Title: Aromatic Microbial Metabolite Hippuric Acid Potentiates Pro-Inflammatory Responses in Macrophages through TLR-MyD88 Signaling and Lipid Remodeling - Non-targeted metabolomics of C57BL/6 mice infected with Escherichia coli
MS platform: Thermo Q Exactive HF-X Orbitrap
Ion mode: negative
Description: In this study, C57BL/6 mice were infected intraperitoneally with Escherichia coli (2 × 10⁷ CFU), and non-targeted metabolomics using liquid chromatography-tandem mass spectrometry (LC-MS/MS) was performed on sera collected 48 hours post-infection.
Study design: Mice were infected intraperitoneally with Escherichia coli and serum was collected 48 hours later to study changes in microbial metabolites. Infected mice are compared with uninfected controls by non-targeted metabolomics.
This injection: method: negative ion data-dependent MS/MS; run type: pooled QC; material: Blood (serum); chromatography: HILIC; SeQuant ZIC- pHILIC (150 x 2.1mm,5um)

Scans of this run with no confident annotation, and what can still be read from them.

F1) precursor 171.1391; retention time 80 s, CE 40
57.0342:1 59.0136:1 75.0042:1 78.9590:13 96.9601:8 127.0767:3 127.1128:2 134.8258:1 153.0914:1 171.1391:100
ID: Composition C10H19O2-; not identified further. This scan alone may not settle the call.

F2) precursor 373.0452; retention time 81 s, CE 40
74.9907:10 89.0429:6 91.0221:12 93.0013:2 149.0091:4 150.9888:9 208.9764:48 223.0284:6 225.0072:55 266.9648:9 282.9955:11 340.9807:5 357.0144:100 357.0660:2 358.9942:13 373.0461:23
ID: Ranked ion formulas (unconfirmed): C15H18ClN2O3S2- (score 0.09, explains 67%).

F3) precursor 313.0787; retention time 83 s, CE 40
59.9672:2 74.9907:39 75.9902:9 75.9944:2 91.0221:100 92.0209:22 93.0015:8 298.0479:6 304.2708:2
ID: Ranked ion formulas (unconfirmed): C11H21O6S2- (score 0.84, explains 58%). If right, neutral C11H22O6S2, [M-H]-. Under C11H21O6S2-: peaks explained: 93.0015 C2H5O2S-, 91.0221 C3H7OS-, 74.9907 C2H3OS-.

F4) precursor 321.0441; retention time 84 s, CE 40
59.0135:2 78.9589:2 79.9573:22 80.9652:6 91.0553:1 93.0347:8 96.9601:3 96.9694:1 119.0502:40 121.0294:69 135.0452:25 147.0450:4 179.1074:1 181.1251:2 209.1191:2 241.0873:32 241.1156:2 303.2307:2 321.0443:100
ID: Tentatively O=S(=O)(O)Oc1ccc(C2COc3cc(O)ccc3C2)cc1 or a related isomer (C15H14O6S, [M-H]-). Confidence 0.52.
Peaks:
- 80.9652 HO3S-
- 93.0347 C6H5O-
- 96.9601 HO4S-
- 119.0502 C8H7O-
- 121.0294 C7H5O2-
- 135.0452 C8H7O2-
- 147.0450 C9H7O2-
- 241.0873 C15H13O3- loss of SO3
- 321.0443 C15H13O6S- (precursor)
Candidates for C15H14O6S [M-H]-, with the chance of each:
- O=S(=O)(O)Oc1ccc(C2COc3cc(O)ccc3C2)cc1 29%
- O=S(=O)(O)Oc1ccc(C2CCc3ccc(O)cc3O2)cc1 (in silico) 3%
- none of these 68%

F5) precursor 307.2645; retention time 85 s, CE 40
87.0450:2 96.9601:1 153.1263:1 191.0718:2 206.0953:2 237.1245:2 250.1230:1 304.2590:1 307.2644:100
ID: Ion formula probably C20H35O2-. This scan alone may not settle the call.

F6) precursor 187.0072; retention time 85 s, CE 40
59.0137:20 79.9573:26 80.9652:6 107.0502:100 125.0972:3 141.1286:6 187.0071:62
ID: [M-H]- of C7H8O4S, probably p-Cresol sulfate, Cc1ccc(OS(=O)(=O)O)cc1. Confidence 0.72. The spectrum may be mixed.
Peaks:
- 59.0137 C2H3O2-
- 80.9652 HO3S-
- 107.0502 C7H7O- loss of SO3
- 187.0071 C7H7O4S- (precursor)
Candidates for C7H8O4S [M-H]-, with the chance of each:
- p-Cresol sulfate, Cc1ccc(OS(=O)(=O)O)cc1 72%
- o-cresol sulfate, Cc1ccccc1OS(=O)(=O)O 5%
- none of these 23%

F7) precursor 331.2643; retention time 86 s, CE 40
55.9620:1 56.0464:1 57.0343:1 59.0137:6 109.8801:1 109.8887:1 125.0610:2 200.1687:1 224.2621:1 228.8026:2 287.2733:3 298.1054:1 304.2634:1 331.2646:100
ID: C22H35O2-; most likely C22H36O2 as [M-H]-. No structure assigned.

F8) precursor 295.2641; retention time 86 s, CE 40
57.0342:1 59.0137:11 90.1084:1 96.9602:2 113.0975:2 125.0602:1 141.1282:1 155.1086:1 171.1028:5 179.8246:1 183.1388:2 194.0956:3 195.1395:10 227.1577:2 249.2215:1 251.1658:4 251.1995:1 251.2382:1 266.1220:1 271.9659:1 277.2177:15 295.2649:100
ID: Unassigned. The spectrum may be mixed.

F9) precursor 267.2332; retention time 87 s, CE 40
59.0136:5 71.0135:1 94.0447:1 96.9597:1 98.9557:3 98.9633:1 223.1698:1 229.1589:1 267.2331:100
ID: Ion formula probably C17H31O2-. Confidence 0.78.
Peaks:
- 59.0136 C2H3O2-
- 71.0135 C3H3O2-
- 223.1698 C14H23O2- loss of C3H8
- 267.2331 C17H31O2- (precursor)

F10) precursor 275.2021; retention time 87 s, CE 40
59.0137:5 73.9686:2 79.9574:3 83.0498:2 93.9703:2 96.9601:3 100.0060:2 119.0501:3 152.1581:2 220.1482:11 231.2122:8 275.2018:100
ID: Ion formula probably C18H27O2-.

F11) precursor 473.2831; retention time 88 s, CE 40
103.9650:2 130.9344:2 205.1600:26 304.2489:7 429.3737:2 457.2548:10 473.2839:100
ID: C28H42O4P-; most likely C28H43O4P as [M-H]-. No structure assigned. This scan alone may not settle the call. Confidence 0.92.
Peaks:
- 205.1600 C14H21O-
- 473.2839 C28H42O4P- (precursor)
Candidates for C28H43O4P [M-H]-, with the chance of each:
- bis(2,4-ditert-butylphenyl) hydrogen phosphate, CC(C)(C)c1ccc(OP(=O)(O)Oc2ccc(C(C)(C)C)cc2C(C)(C)C)c(C(C)(C)C)c1 39%
- bis(3,5-ditert-butyl-4-hydroxyphenyl)phosphinic acid, CC(C)(C)c1cc(P(=O)(O)c2cc(C(C)(C)C)c(O)c(C(C)(C)C)c2)cc(C(C)(C)C)c1O 10%
- bis(3,5-ditert-butylphenyl) hydrogen phosphate, CC(C)(C)c1cc(OP(=O)(O)Oc2cc(C(C)(C)C)cc(C(C)(C)C)c2)cc(C(C)(C)C)c1 4%
- none of these 47%

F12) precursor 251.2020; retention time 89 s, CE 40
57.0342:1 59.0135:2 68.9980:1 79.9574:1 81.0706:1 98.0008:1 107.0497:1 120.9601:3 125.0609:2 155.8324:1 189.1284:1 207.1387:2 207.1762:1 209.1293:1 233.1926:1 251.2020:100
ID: C16H27O2-; most likely C16H28O2 as [M-H]-. No structure assigned. Confidence 0.86.
Peaks:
- 57.0342 C3H5O-
- 59.0135 C2H3O2-
- 68.9980 C3HO2-
- 81.0706 C6H9-
- 107.0497 C7H7O-
- 125.0609 C7H9O2-
- 189.1284 C13H17O- loss of C3H10O
- 207.1387 C13H19O2- loss of C3H8
- 207.1762 C14H23O- loss of C2H4O
- 251.2020 C16H27O2- (precursor)

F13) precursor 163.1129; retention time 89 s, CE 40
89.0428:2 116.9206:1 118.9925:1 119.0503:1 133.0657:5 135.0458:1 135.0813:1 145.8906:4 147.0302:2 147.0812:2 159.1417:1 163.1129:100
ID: C11H15O-; most likely C11H16O as [M-H]-. No structure assigned.

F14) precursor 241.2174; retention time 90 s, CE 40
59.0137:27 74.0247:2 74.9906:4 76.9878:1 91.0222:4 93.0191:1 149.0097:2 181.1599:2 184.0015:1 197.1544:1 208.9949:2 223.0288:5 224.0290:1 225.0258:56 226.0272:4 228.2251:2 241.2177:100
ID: C15H29O2-; most likely C15H30O2 as [M-H]-. No structure assigned. The spectrum may be mixed.

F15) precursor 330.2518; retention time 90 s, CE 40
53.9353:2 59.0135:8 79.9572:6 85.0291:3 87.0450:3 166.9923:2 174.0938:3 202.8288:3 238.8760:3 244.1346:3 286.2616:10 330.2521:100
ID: Composition C22H33O2-; not identified further. The selected precursor is its M+1 isotope peak.
